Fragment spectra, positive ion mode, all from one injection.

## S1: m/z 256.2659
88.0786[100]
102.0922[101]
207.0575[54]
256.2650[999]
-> Ion formula probably C16H34NO+. It comes off at 468 s.

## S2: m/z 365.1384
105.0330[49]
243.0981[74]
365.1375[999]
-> Ion formula probably C20H22NaO5+. Estimated probability 0.63. It comes off at 487 s.
Fragment ions: 365.1375 C20H22NaO5+ (precursor) | 243.0981 C13H16NaO3+
Structure candidates for C20H22O5 [M+Na]+, most likely first: Di(propylene glycol) dibenzoate, CC(COCC(C)OC(=O)c1ccccc1)OC(=O)c1ccccc1, p=0.29 | 2-(2-benzoyloxypropoxy)propyl benzoate, CC(COC(=O)c1ccccc1)OCC(C)OC(=O)c1ccccc1, p=0.09 | 3-(3-benzoyloxypropoxy)propyl benzoate, O=C(OCCCOCCCOC(=O)c1ccccc1)c1ccccc1, p=0.06 | [2-(benzoyloxymethyl)-2-(hydroxymethyl)butyl] benzoate, CCC(CO)(COC(=O)c1ccccc1)COC(=O)c1ccccc1, p=0.05 | something else, p=0.51

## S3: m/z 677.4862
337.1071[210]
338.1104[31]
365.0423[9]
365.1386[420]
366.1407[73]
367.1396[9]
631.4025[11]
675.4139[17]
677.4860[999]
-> Ion formula probably C34H70NaO11+. Another ion of the same compound would help confirm this. It comes off at 467 s.

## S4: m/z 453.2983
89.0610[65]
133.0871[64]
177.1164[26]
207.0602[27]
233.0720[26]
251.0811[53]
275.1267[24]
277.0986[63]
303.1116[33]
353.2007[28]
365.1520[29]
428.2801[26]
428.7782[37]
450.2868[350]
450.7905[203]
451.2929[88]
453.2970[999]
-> Ion formula probably C27H42NaO4+. Another ion of the same compound would help confirm this. It comes off at 432 s.

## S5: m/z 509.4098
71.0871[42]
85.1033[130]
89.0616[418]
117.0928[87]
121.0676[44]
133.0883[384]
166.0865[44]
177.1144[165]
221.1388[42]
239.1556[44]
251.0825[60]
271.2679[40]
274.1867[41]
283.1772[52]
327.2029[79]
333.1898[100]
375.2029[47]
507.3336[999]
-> Ion formula probably C27H57O8+. A better scan would help confirm this. Much of the strong signal is not assigned to this ion. It comes off at 438 s.

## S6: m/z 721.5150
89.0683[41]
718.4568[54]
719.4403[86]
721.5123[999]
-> Ion formula probably C36H74NaO12+. Another ion of the same compound would help confirm this. It comes off at 475 s.

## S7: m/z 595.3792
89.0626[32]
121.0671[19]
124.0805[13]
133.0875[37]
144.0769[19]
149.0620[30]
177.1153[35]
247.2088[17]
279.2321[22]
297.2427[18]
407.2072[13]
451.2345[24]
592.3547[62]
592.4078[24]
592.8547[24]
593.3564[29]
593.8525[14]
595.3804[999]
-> Ion formula probably C31H56NaO9+. Another ion of the same compound would help confirm this. It comes off at 429 s.

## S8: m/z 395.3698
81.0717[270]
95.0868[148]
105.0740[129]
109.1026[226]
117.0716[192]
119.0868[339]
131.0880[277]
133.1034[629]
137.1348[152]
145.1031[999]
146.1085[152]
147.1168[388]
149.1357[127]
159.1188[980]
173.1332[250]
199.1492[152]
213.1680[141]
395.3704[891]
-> Likely formula C29H50O2 ([M+H-2H2O]+, ion C29H47+). Estimated probability 0.88. It comes off at 466 s.
Fragment ions: 395.3704 C29H47+ (precursor) | 199.1492 C15H19+ | 173.1332 C13H17+ | 159.1188 C12H15+ | 147.1168 C11H15+ | 145.1031 C11H13+ | 119.0868 C9H11+ | 117.0716 C9H9+ | 109.1026 C8H13+ | 95.0868 C7H11+ | 81.0717 C6H9+

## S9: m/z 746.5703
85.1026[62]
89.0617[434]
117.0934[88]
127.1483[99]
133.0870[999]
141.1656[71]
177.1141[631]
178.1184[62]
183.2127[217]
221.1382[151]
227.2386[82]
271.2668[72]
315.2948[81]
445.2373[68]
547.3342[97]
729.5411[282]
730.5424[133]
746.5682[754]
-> [M+NH4]+ of C37H76O13; a weak lead is CCCCCCCCCCCCCOCCOCCOCCOCCOCCOCCOCCOCCOCCOCCOCCOCCO or something close to it. Class: Organooxygen compounds. A better scan would help confirm this. Estimated probability 0.51. It comes off at 445 s.
Fragment ions: 746.5682 C37H80NO13+ (precursor) | 729.5411 C37H77O13+ (NH3 lost) | 547.3342 C24H51O13+ | 271.2668 C17H35O2+ | 227.2386 C15H31O+ | 221.1382 C10H21O5+ | 183.2127 C13H27+ | 177.1141 C8H17O4+ | 141.1656 C10H21+ | 133.0870 C6H13O3+ | 127.1483 C9H19+ | 89.0617 C4H9O2+ | 85.1026 C6H13+
Structure candidates for C37H76O13 [M+NH4]+, most likely first: CCCCCCCCCCCCCOCCOCCOCCOCCOCCOCCOCCOCCOCCOCCOCCOCCO, p=0.36 | something else, p=0.64

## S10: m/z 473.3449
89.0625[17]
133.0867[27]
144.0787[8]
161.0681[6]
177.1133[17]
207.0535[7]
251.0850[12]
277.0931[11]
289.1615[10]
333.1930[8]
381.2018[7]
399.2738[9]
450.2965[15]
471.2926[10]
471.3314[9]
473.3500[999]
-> Ion formula probably C24H50NaO7+. A better scan would help confirm this. It comes off at 441 s.

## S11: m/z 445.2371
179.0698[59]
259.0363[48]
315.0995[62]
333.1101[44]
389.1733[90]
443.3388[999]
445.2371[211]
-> Ion formula probably C20H39NaO7P+. Much of the strong signal is not assigned to this ion. It comes off at 448 s.

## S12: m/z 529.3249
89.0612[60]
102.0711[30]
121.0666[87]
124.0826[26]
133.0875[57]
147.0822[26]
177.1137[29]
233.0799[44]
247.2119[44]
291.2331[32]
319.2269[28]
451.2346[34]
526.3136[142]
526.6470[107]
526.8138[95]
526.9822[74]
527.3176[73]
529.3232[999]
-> Composition C26H51NaO7P+; not identified further. Another ion of the same compound would help confirm this. It comes off at 428 s.

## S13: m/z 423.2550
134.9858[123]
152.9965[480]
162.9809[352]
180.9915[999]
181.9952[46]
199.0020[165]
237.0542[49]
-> [M+H]+ of C20H39O7P; best candidate, uncertain: dibutyl 2-dibutoxyphosphorylbutanedioate, CCCCOC(=O)CC(C(=O)OCCCC)P(=O)(OCCCC)OCCCC. A better scan would help confirm this. Estimated probability 0.53. It comes off at 448 s.
Fragment ions: 237.0542 C8H14O6P+ | 180.9915 C4H6O6P+ | 162.9809 C4H4O5P+ | 152.9965 C3H6O5P+ | 134.9858 C3H4O4P+
Structure candidates for C20H39O7P [M+H]+, most likely first: dibutyl 2-dibutoxyphosphorylbutanedioate, CCCCOC(=O)CC(C(=O)OCCCC)P(=O)(OCCCC)OCCCC, p=0.53 | something else, p=0.47

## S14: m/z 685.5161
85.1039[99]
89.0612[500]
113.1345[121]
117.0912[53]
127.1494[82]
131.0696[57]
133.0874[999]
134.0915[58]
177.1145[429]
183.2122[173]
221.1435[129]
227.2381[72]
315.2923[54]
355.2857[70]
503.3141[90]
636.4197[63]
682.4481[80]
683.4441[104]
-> Likely formula C35H72O12 ([M+H]+, ion C35H73O12+). Estimated probability 0.88. It comes off at 445 s.
Fragment ions: 355.2857 C21H39O4+ | 315.2923 C19H39O3+ | 227.2381 C15H31O+ | 183.2122 C13H27+ | 177.1145 C8H17O4+ | 133.0874 C6H13O3+ | 131.0696 C6H11O3+ | 127.1494 C9H19+ | 117.0912 C6H13O2+ | 113.1345 C8H17+ | 89.0612 C4H9O2+
Structure candidates for C35H72O12 [M+H]+, most likely first: CCCCCCCCCCCCCOCCOCCOCCOCCOCCOCCOCCOCCOCCOCCOCCO, p=0.42 | CC(C)CCCCCCCCCCOCCOCCOCCOCCOCCOCCOCCOCCOCCOCCOCCO, p=0.05 | something else, p=0.53

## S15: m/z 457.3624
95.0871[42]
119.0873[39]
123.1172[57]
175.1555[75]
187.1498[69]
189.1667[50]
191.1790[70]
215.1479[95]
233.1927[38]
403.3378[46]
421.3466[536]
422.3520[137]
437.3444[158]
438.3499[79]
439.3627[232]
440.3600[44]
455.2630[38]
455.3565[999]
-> Ion formula probably C30H47O3+. What was isolated is the M+2 isotope of that ion. Estimated probability 0.74. It comes off at 483 s.

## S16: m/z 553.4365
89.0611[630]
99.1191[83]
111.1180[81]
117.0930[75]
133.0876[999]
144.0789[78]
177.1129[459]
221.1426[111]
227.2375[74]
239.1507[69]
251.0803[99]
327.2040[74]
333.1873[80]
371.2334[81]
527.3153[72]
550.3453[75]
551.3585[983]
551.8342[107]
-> Likely formula C29H60O9 ([M+H]+, ion C29H61O9+). A better scan would help confirm this. Estimated probability 0.86. It comes off at 438 s.
Fragment ions: 327.2040 C14H31O8+ | 239.1507 C10H23O6+ | 227.2375 C15H31O+ | 177.1129 C8H17O4+ | 133.0876 C6H13O3+ | 117.0930 C6H13O2+ | 111.1180 C8H15+ | 89.0611 C4H9O2+
Structure candidates for C29H60O9 [M+H]+, most likely first: CCCCCCCCCCCCCOCCOCCOCCOCCOCCOCCOCCOCCO, p=0.19 | something else, p=0.81

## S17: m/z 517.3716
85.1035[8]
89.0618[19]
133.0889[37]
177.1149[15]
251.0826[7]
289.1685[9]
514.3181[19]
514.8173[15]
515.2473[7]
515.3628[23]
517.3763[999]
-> Composition C26H54NaO8+; not identified further. Another ion of the same compound would help confirm this. It comes off at 440 s.

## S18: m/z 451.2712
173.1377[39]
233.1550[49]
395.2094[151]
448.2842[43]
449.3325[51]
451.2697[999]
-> Ion formula probably C23H40NaO7+. Another ion of the same compound would help confirm this. Estimated probability 0.65. It comes off at 471 s.
Fragment ions: 451.2697 C23H40NaO7+ (precursor) | 395.2094 C19H32NaO7+ (C4H8 lost) | 233.1550 C15H21O2+

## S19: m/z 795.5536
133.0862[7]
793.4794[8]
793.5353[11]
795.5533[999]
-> Ion formula probably C39H80NaO14+. Another ion of the same compound would help confirm this. It comes off at 435 s.

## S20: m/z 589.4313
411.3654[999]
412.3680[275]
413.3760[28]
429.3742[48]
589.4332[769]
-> [M+Na]+ of C30H62O9; a weak lead is CCCCCCCCCCCCCCOCCOCCOCCOCCOCCOCCOCCOCCO or something close to it. Another ion of the same compound would help confirm this. Estimated probability 0.53. It comes off at 478 s.

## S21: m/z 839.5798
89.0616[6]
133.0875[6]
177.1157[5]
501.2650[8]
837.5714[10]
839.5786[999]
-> Ion formula probably C41H84NaO15+. A better scan would help confirm this. It comes off at 443 s.

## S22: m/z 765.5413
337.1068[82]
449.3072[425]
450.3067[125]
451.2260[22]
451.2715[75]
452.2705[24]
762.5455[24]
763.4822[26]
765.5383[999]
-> Ion formula probably C42H79NaO8P+. Another ion of the same compound would help confirm this. Estimated probability 0.77. It comes off at 478 s.

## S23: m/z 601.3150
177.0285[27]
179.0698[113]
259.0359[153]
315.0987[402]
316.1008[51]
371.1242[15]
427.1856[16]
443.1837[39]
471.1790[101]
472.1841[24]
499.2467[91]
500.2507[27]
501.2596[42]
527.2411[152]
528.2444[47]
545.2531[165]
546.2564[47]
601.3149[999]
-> Likely formula C28H51O10P ([M+Na]+, ion C28H51NaO10P+). A better scan would help confirm this. Estimated probability 0.78. It comes off at 494 s.
Fragment ions: 601.3149 C28H51NaO10P+ (precursor) | 545.2531 C24H43NaO10P+ (C4H8 lost) | 527.2411 C24H41NaO9P+ (C4H10O lost) | 471.1790 C20H33NaO9P+ | 443.1837 C19H33NaO8P+ | 177.0285 C4H11NaO4P+

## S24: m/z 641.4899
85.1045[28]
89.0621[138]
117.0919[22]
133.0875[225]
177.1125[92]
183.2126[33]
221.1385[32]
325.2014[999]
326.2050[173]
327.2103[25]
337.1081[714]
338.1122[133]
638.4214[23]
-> Composition C33H69O11+; not identified further. A better scan would help confirm this. Estimated probability 0.90. It comes off at 446 s.
Fragment ions: 325.2014 C18H29O5+ | 177.1125 C8H17O4+ | 133.0875 C6H13O3+

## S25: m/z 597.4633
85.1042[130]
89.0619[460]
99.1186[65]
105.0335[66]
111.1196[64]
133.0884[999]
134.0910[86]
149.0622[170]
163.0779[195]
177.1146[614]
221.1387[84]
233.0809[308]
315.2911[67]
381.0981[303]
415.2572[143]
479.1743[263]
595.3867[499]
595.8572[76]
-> Ion formula probably C31H65O10+. A better scan would help confirm this. Much of the strong signal is not assigned to this ion. It comes off at 439 s.

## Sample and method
Source: Homo sapiens
Acquired on: maXis
Preparation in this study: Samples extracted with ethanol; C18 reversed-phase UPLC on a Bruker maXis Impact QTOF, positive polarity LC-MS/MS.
Sample metadata: clinical group: healthy late preterm infant; material: skin swab; method: C18 RP-UPLC maXis Impact positive mode
Repository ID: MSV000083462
